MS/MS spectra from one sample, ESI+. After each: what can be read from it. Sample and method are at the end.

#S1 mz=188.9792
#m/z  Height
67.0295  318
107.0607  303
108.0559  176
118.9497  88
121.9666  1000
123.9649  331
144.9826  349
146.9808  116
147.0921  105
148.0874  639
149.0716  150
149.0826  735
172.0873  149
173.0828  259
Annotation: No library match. No confident formula. Retention 428 s.

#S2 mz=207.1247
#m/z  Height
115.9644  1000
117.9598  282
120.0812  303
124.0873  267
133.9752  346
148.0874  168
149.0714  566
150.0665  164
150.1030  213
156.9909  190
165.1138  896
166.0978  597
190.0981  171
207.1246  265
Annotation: Best ion formula, uncertain: C10H15N4O+. This ion alone may not settle the call. Confidence 0.75. Retention 430 s.
Peaks:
  m/z 207.1246 precursor
  m/z 190.0981 C10H12N3O+ (NH3 lost)
  m/z 166.0978 C8H12N3O+ (C2H3N lost)
  m/z 165.1138 C8H13N4+ (C2H2O lost)
  m/z 150.1030 C8H12N3+ (C2H3NO lost)
  m/z 150.0665 C7H8N3O+ (C3H7N lost)
  m/z 149.0714 C8H9N2O+ (C2H6N2 lost)
  m/z 148.0874 C8H10N3+ (C2H5NO lost)
  m/z 124.0873 C6H10N3+ (C4H5NO lost)
  m/z 120.0812 C8H10N+ (C2H5N3O lost)

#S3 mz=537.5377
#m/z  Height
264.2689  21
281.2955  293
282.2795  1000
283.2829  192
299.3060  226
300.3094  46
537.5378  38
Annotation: Tentatively N-[2-(hexadecanoylamino)ethyl]hexadecanamide, CCCCCCCCCCCCCCCC(=O)NCCNC(=O)CCCCCCCCCCCCCCC or a related isomer (C34H68N2O2, [M+H]+). Likely class: Fatty Acyls. Confidence 0.68. Retention 430 s.
Ranked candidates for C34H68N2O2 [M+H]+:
  0.68 N-[2-(hexadecanoylamino)ethyl]hexadecanamide, CCCCCCCCCCCCCCCC(=O)NCCNC(=O)CCCCCCCCCCCCCCC
  0.32 not listed
Peaks:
  m/z 537.5378 precursor
  m/z 299.3060 C18H39N2O+
  m/z 282.2795 C18H36NO+
  m/z 281.2955 C18H37N2+

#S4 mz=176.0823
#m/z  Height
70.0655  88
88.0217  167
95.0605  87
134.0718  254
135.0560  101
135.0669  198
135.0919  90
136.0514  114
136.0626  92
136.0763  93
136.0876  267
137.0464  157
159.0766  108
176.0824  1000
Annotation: Best ion formula, uncertain: C9H10N3O+. Confidence 0.52. Retention 430 s.
Peaks:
  m/z 176.0824 precursor
  m/z 136.0763 C8H10NO+ (CN2 lost)
  m/z 136.0626 C7H8N2O+•
  m/z 136.0514 C6H6N3O+ (C3H4 lost)
  m/z 135.0560 C7H7N2O+ (C2H3N lost)
  m/z 134.0718 C7H8N3+ (C2H2O lost)
  m/z 95.0605 C5H7N2+ (C4H3NO lost)

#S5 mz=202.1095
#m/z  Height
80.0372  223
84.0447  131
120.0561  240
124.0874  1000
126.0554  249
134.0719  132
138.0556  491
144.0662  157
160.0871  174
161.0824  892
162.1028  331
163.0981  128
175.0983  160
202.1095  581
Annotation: Best ion formula, uncertain: C10H12N5+. The call may need more than this one scan. Confidence 0.64. Retention 431 s.
Peaks:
  m/z 202.1095 precursor
  m/z 175.0983 C9H11N4+ (HCN lost)
  m/z 163.0981 C8H11N4+ (C2HN lost)
  m/z 162.1028 C9H12N3+ (CN2 lost)
  m/z 161.0824 C8H9N4+ (C2H3N lost)
  m/z 160.0871 C9H10N3+ (CH2N2 lost)
  m/z 134.0719 C7H8N3+ (C3H4N2 lost)
  m/z 124.0874 C6H10N3+ (C4H2N2 lost)
  m/z 120.0561 C6H6N3+ (C4H6N2 lost)
  m/z 80.0372 C4H4N2+•

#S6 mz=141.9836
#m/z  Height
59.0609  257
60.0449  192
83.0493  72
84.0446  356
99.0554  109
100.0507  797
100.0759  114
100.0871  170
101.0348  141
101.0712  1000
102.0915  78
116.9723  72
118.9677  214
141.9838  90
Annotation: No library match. No confident formula. Retention 432 s.

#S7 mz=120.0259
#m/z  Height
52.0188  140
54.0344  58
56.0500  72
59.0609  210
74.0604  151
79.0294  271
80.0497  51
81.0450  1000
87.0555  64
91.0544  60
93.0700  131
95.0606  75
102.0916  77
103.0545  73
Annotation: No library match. No confident formula. Retention 432 s.

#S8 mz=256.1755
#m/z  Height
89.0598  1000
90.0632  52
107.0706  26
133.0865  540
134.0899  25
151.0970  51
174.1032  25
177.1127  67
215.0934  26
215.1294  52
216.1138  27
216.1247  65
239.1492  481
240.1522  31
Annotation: Likely pentaethylene glycol, OCCOCCOCCOCCOCCO (C10H22O6, [M+NH4]+). Likely class: Organooxygen compounds. Confidence 0.88. Retention 433 s.
Ranked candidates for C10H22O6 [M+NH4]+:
  0.88 pentaethylene glycol, OCCOCCOCCOCCOCCO
  0.12 not listed
Peaks:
  m/z 239.1492 C10H23O6+ (NH3 lost)
  m/z 177.1127 C8H17O4+ from *CCOCCOCCOCCO
  m/z 151.0970 C6H15O4+ from *OCCOCCOCCO
  m/z 133.0865 C6H13O3+ from *CCOCCOCCO
  m/z 89.0598 C4H9O2+ from *CCOCCO

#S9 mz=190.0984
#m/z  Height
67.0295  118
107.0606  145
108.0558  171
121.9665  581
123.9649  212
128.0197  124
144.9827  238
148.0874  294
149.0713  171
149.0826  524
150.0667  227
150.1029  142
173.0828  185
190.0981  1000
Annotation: Best ion formula, uncertain: C10H12N3O+. The call may need more than this one scan. Retention 434 s.

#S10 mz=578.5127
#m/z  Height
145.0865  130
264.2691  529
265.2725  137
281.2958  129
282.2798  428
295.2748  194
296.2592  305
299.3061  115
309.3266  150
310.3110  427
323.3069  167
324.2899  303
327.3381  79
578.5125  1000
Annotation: A weak lead: Cer 34:0;O3, C34H69NO4, [M+Na]+. This ion alone may not settle the call. Confidence 0.66. Retention 434 s.
Peaks:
  m/z 578.5125 precursor
  m/z 324.2899 C20H38NO2+
  m/z 310.3110 C20H40NO+
  m/z 296.2592 C18H34NO2+
  m/z 282.2798 C18H36NO+
  m/z 264.2691 C18H34N+
  m/z 145.0865 C7H13O3+

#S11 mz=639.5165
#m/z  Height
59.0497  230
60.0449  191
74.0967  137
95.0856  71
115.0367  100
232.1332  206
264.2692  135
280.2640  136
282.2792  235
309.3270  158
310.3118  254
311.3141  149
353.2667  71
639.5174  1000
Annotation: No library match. No confident formula. Fragments with one fitting formula: 95.0856 C7H11+, 74.0967 C4H12N+, 60.0449 C2H6NO+, 59.0497 C3H7O+. Retention 434 s.

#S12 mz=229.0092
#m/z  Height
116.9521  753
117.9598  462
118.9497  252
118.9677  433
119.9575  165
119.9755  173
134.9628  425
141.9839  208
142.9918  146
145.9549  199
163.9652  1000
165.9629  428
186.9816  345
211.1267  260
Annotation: Reads as inorganic or metal-containing ion. Confidence 0.80. Retention 435 s.

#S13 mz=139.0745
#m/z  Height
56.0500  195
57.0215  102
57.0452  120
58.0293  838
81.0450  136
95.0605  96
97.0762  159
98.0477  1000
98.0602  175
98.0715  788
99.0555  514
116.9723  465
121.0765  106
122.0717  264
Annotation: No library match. No confident formula. Fragments with one fitting formula: 122.0717 C6H8N3+, 99.0555 C4H7N2O+, 98.0715 C4H8N3+, 98.0602 C5H8NO+, 97.0762 C5H9N2+, 95.0605 C5H7N2+, 81.0450 C4H5N2+. Retention 435 s.

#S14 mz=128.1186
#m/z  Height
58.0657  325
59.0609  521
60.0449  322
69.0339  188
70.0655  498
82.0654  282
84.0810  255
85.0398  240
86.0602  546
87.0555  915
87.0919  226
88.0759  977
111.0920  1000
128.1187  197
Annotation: Composition C6H14N3+; not identified further. A better scan would help confirm this. Retention 435 s.

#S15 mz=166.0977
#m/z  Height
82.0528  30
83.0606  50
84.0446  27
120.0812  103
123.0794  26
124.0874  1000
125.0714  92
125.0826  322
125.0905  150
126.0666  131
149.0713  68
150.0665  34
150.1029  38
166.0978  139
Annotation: Likely formula C8H11N3O ([M+H]+, ion C8H12N3O+). Confidence 0.88. Retention 439 s.
Ranked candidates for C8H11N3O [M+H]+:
  0.09 N-(2,5-dimethylpyrimidin-4-yl)acetamide, CC(=O)Nc1nc(C)ncc1C (in silico)
  0.04 CC(=O)Nc1cnc(C)nc1C (in silico)
  0.04 CC(=O)Nc1nc(C)cnc1C (in silico)
  0.83 not listed
Peaks:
  m/z 166.0978 precursor
  m/z 149.0713 C8H9N2O+ (NH3 lost)
  m/z 126.0666 C5H8N3O+ (C3H4 lost)
  m/z 125.0714 C6H9N2O+ (C2H3N lost)
  m/z 124.0874 C6H10N3+ (C2H2O lost)
  m/z 83.0606 C4H7N2+ (C4H5NO lost)

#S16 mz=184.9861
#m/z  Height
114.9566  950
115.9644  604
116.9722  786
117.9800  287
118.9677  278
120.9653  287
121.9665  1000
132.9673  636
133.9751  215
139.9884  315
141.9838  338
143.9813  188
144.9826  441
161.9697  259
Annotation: Reads as inorganic or metal-containing ion. Confidence 0.80. Retention 440 s.

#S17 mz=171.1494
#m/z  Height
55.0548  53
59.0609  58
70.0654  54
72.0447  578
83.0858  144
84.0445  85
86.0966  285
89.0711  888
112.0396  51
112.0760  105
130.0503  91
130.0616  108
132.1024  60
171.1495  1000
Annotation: Likely formula C9H18N2O ([M+H]+, ion C9H19N2O+). Confidence 0.89. Retention 442 s.
Ranked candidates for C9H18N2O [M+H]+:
  0.45 3-Cyclohexyl-1,1-dimethylurea, CN(C)C(=O)NC1CCCCC1
  0.55 not listed
Peaks:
  m/z 171.1495 precursor
  m/z 112.0760 C6H10NO+ (C3H9N lost)
  m/z 89.0711 C3H9N2O+ (C6H10 lost)
  m/z 86.0966 C5H12N+ (C4H7NO lost)
  m/z 84.0445 C4H6NO+ (C5H13N lost)
  m/z 83.0858 C6H11+ (C3H8N2O lost)
  m/z 72.0447 C3H6NO+ (C6H13N lost)
  m/z 70.0654 C4H8N+
  m/z 59.0609 C2H7N2+
  m/z 55.0548 C4H7+

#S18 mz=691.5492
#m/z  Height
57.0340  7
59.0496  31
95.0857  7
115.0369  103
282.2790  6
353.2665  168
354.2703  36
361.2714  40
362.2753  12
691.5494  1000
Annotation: Likely formula C40H76O7 ([M+Na]+, ion C40H76NaO7+). Confidence 0.73. Retention 442 s.
Peaks:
  m/z 691.5494 precursor
  m/z 361.2714 C21H38NaO3+
  m/z 353.2665 C19H38NaO4+
  m/z 115.0369 C3H8NaO3+
  m/z 95.0857 C7H11+
  m/z 59.0496 C3H7O+
  m/z 57.0340 C3H5O+

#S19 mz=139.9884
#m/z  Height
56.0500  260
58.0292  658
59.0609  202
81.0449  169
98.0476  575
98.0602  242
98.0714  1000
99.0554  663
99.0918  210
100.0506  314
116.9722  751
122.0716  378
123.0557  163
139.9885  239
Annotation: Reads as inorganic or metal-containing ion. A better scan would help confirm this. Confidence 0.72. Retention 443 s.

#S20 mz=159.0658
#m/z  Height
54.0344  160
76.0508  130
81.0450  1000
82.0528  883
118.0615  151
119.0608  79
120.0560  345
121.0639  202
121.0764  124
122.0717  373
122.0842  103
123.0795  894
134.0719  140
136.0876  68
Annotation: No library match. No confident formula. Fragments with one fitting formula: 122.0717 C6H8N3+, 120.0560 C6H6N3+, 81.0450 C4H5N2+, 54.0344 C3H4N+. Retention 443 s.

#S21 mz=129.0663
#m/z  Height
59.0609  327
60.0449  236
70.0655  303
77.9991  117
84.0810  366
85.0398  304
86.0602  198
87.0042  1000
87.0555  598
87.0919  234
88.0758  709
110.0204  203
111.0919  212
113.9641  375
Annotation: Best ion formula, uncertain: C5H9N2O2+. Some main peaks are unassigned, so the spectrum may be mixed. Retention 444 s.

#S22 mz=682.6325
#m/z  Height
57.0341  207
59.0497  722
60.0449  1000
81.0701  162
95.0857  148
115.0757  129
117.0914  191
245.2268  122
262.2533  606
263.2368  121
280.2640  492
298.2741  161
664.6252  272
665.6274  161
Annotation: Likely formula C42H83NO5 ([M+H]+, ion C42H84NO5+). Confidence 0.96. Retention 444 s.
Peaks:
  m/z 664.6252 C42H82NO4+ (H2O lost)
  m/z 298.2741 C18H36NO2+
  m/z 280.2640 C18H34NO+
  m/z 263.2368 C18H31O+
  m/z 262.2533 C18H32N+
  m/z 245.2268 C18H29+
  m/z 117.0914 C6H13O2+
  m/z 115.0757 C6H11O2+
  m/z 95.0857 C7H11+
  m/z 81.0701 C6H9+
  m/z 60.0449 C2H6NO+
  m/z 59.0497 C3H7O+
  m/z 57.0341 C3H5O+

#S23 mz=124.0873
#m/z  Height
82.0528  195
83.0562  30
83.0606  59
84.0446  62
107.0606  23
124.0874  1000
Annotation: Best ion formula, uncertain: C6H10N3+. Confidence 0.86. Retention 446 s.
Peaks:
  m/z 124.0874 precursor
  m/z 107.0606 C6H7N2+ (NH3 lost)
  m/z 83.0606 C4H7N2+ (C2H3N lost)

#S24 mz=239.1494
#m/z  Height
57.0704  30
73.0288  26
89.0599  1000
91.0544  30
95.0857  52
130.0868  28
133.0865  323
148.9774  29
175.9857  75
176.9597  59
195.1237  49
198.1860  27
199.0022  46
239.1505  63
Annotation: [M+H]+ of C10H22O6; best candidate, uncertain: pentaethylene glycol, OCCOCCOCCOCCOCCO. Likely class: Organooxygen compounds. Confidence 0.51. Retention 446 s.
Ranked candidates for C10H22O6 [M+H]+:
  0.51 pentaethylene glycol, OCCOCCOCCOCCOCCO
  0.49 not listed
Peaks:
  m/z 239.1505 precursor
  m/z 195.1237 C8H19O5+ (C2H4O lost)
  m/z 133.0865 C6H13O3+
  m/z 95.0857 C7H11+
  m/z 89.0599 C4H9O2+

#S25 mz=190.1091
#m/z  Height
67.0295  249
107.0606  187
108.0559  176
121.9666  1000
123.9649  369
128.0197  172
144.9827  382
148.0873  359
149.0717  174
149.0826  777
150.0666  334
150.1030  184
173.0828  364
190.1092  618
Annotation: Best ion formula, uncertain: C9H12N5+. Confidence 0.59. Retention 447 s.
Peaks:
  m/z 190.1092 precursor
  m/z 173.0828 C9H9N4+ (NH3 lost)
  m/z 150.1030 C8H12N3+ (CN2 lost)
  m/z 149.0826 C7H9N4+ (C2H3N lost)
  m/z 148.0873 C8H10N3+ (CH2N2 lost)
  m/z 108.0559 C5H6N3+ (C4H6N2 lost)
  m/z 107.0606 C6H7N2+ (C3H5N3 lost)
  m/z 67.0295 C3H3N2+

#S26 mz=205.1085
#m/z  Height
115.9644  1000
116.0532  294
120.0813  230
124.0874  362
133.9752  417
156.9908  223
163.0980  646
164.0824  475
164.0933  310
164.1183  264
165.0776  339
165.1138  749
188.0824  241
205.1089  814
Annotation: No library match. No confident formula. Losses from the precursor: NH3 to 188.0824, C2H2O to 163.0980. Fragments with one fitting formula: 165.1138 C8H13N4+, 164.0933 C7H10N5+, 163.0980 C8H11N4+, 124.0874 C6H10N3+, 120.0813 C8H10N+. Possible markers: 120.0813 (phenylalanine immonium). Retention 447 s.

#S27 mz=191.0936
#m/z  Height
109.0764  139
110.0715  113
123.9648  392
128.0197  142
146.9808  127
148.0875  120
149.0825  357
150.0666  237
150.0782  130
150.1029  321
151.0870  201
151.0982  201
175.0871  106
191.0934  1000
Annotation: Best ion formula, uncertain: C9H11N4O+. Confidence 0.54. Retention 451 s.
Peaks:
  m/z 191.0934 precursor
  m/z 151.0870 C8H11N2O+ (CN2 lost)
  m/z 150.0782 C8H10N2O+•
  m/z 150.0666 C7H8N3O+ (C2H3N lost)
  m/z 149.0825 C7H9N4+ (C2H2O lost)
  m/z 148.0875 C8H10N3+ (HNCO lost)
  m/z 110.0715 C5H8N3+ (C4H3NO lost)
  m/z 109.0764 C6H9N2+ (C3H2N2O lost)

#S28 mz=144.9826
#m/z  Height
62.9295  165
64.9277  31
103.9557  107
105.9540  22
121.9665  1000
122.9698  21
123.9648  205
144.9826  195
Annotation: Reads as inorganic or metal-containing ion. Confidence 0.80. Retention 451 s.

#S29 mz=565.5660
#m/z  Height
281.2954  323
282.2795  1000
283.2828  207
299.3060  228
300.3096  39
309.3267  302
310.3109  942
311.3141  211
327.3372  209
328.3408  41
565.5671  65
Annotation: Likely N-[2-(hexadecanoylamino)ethyl]octadecanamide, CCCCCCCCCCCCCCCCCC(=O)NCCNC(=O)CCCCCCCCCCCCCCC or a close isomer (C36H72N2O2, [M+H]+). Likely class: Fatty Acyls. Confidence 0.73. Retention 452 s.
Ranked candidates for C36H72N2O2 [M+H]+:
  0.73 N-[2-(hexadecanoylamino)ethyl]octadecanamide, CCCCCCCCCCCCCCCCCC(=O)NCCNC(=O)CCCCCCCCCCCCCCC
  0.27 not listed
Peaks:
  m/z 565.5671 precursor
  m/z 327.3372 C20H43N2O+
  m/z 310.3109 C20H40NO+
  m/z 309.3267 C20H41N2+
  m/z 299.3060 C18H39N2O+
  m/z 282.2795 C18H36NO+
  m/z 281.2954 C18H37N2+

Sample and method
Species: Mus musculus
MS platform: Q-Exactive
Study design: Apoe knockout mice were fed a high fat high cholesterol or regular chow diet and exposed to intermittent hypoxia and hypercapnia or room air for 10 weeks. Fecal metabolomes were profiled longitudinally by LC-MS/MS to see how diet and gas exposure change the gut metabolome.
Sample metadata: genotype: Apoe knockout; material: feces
Project: ApoEKO IHC mousegut
Repository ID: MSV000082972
